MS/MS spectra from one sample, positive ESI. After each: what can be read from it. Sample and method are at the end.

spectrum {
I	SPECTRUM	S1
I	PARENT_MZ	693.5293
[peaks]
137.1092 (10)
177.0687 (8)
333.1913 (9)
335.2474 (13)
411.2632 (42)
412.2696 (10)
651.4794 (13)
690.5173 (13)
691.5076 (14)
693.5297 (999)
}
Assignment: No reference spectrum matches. No confident formula. Precursor loses C3H6 to 651.4794. RT 10.5 min.

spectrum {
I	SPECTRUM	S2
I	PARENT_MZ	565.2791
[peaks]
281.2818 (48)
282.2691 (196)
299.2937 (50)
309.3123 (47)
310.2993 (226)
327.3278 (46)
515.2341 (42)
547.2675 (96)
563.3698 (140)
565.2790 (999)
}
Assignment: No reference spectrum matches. No confident formula. Precursor loses H2O to 547.2675. RT 8.1 min.

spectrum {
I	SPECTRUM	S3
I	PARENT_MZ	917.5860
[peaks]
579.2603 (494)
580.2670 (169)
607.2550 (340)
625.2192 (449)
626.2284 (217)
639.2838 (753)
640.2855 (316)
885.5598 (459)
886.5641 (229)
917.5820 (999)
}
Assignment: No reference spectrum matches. No confident formula. Precursor loses CH4O to 885.5598. RT 12.1 min.

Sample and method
Species: Sarcophyton glaucum
MS platform: maXis
Preparation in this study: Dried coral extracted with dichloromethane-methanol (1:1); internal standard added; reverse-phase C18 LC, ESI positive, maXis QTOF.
Sample metadata: latitude and longitude as deposited: 7.08 N, 134.26 E; extract: dichloromethane-methanol (1:1); method: C18 reverse phase, ESI positive, maXis; genotype: clade D; material: soft coral tissue, dried
Dataset: Sarcophyton coral samples from Palau
Keywords: coral
Repository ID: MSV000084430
